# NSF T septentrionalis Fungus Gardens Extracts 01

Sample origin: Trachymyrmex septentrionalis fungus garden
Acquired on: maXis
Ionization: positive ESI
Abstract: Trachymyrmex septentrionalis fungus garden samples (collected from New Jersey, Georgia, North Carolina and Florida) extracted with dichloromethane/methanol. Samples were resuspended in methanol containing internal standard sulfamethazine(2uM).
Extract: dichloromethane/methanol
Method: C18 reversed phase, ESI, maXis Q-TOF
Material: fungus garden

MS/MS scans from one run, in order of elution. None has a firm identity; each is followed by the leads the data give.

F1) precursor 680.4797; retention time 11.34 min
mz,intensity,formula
439.206,9,
495.266,72,C30H40O4P+
496.268,29,
497.275,5,
551.328,100,C34H48O4P+
552.332,35,
607.392,61,C38H56O4P+ (C4H11N lost)
608.395,27,
663.455,18,C42H64O4P+ (NH3 lost)
664.458,8,
ID: [M+NH4]+ of C42H63O4P, probably Tris(2,4-di-tert-butylphenyl)phosphate, CC(C)(C)c1ccc(OP(=O)(Oc2ccc(C(C)(C)C)cc2C(C)(C)C)Oc2ccc(C(C)(C)C)cc2C(C)(C)C)c(C(C)(C)C)c1. Class: Organic phosphoric acids and derivatives.
Chance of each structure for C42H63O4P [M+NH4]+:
- 0.80 Tris(2,4-di-tert-butylphenyl)phosphate, CC(C)(C)c1ccc(OP(=O)(Oc2ccc(C(C)(C)C)cc2C(C)(C)C)Oc2ccc(C(C)(C)C)cc2C(C)(C)C)c(C(C)(C)C)c1
- 0.20 not listed

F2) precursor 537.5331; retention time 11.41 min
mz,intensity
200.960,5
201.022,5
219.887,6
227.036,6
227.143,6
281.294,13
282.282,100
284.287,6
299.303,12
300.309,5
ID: Ion formula C34H69N2O2+; adduct and structure open. A better scan would help confirm this.

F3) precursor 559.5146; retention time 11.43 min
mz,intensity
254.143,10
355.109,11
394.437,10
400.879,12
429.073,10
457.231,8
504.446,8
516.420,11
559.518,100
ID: Ion formula C34H68N2NaO2+; adduct and structure open. Another ion of the same compound would help confirm this.

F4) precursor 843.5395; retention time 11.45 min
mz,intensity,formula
223.153,5,
503.244,38,C32H31N4O2+
519.363,7,C38H47O+
521.253,12,C32H33N4O3+
565.243,100,C33H33N4O5+
565.535,6,
566.245,14,
567.268,6,
581.232,6,
840.619,8,
ID: Ion formula probably C53H71N4O5+. Class: Tetrapyrroles and derivatives.
Chance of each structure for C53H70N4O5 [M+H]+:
- 0.32 C=CC1=C(C)c2cc3[nH]c(c4c5[nH]c(cc6nc(cc1n2)C(C)=C6CC)c(C)c5C(=O)OC4=O)C(CCC(=O)OCC=C(C)CCCC(C)CCCC(C)CCCC(C)C)C3C
- 0.68 not listed

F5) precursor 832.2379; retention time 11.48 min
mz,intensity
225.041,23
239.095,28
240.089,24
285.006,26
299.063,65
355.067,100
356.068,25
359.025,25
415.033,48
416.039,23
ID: Reads as siloxane background ion. A better scan would help confirm this.

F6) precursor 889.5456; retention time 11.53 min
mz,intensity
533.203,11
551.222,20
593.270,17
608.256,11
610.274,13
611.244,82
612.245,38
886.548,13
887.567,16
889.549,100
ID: Ion formula probably C54H73N4O7+. A better scan would help confirm this.

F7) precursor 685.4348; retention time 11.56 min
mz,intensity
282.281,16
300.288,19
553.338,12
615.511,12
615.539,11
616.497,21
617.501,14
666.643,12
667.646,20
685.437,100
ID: Ion formula probably C42H63NaO4P+. Another ion of the same compound would help confirm this. Some main peaks are unassigned, so the spectrum may be mixed.

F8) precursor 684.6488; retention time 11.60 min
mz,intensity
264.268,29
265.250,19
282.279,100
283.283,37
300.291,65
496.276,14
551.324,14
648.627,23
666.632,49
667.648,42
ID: A weak lead: Cer 42:0;O4, C42H85NO5, [M+H]+.

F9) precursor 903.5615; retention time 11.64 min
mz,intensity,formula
355.071,20,C21H11N2O4+
537.249,15,C32H33N4O4+
538.253,22,C29H36N3O7+
565.243,19,C33H33N4O5+
607.254,15,C35H35N4O6+
625.265,100,C35H37N4O7+
626.271,27,C35H38N4O7+•
885.558,40,
886.553,19,
903.561,93,C55H75N4O7+ precursor
ID: Ion formula C55H75N4O7+; adduct and structure open. A better scan would help confirm this.

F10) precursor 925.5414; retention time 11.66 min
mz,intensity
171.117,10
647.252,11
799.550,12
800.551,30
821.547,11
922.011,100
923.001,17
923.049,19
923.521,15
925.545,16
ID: Ion formula probably C55H74N4NaO7+. A better scan would help confirm this. Some main peaks are unassigned, so the spectrum may be mixed.

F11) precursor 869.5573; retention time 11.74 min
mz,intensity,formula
251.214,8,
323.292,7,
575.384,7,C36H51N2O4+
591.262,33,C35H35N4O5+
592.250,17,
593.275,21,C35H37N4O5+
593.335,8,C38H45N2O4+
594.276,9,
832.653,9,
869.556,100,C55H73N4O5+ precursor
ID: Ion formula probably C55H73N4O5+.

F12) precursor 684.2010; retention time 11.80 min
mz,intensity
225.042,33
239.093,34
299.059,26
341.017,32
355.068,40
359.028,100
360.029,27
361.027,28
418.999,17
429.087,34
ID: Reads as siloxane background ion.

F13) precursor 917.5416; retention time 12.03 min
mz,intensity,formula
552.238,26,C34H34NO6+
579.221,16,C33H31N4O6+
593.273,14,
596.257,14,C40H36O5+•
621.238,17,
639.243,100,C35H35N4O8+
640.252,31,C35H36N4O8+•
899.532,21,C55H71N4O7+ (H2O lost)
901.546,14,
917.535,18,C55H73N4O8+ precursor
ID: Ion formula probably C55H73N4O8+. Class: Tetrapyrroles and derivatives.

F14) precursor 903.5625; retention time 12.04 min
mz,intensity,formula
575.273,26,C33H39N2O7+
591.260,62,C35H35N4O5+
592.266,15,
606.288,14,
661.301,42,C39H41N4O6+
662.308,16,C41H44NO7+
883.534,30,
884.538,22,
901.547,100,
903.564,48,C55H75N4O7+ precursor
ID: Ion C55H75N4O7+, likely [M+H]+ of C55H74N4O7; structure open. A better scan would help confirm this.

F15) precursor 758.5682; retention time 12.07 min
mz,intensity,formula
184.075,100,C12H10NO+
185.079,12,
217.031,5,
228.099,5,C7H19NO5P+
282.290,4,
327.230,5,C15H36O5P+
599.494,9,
621.484,8,C34H70O7P+
739.764,4,
758.557,9,
ID: Ion C42H81NO8P+, likely [M+H]+ of C42H80NO8P; structure open. Class: Glycerophospholipids.
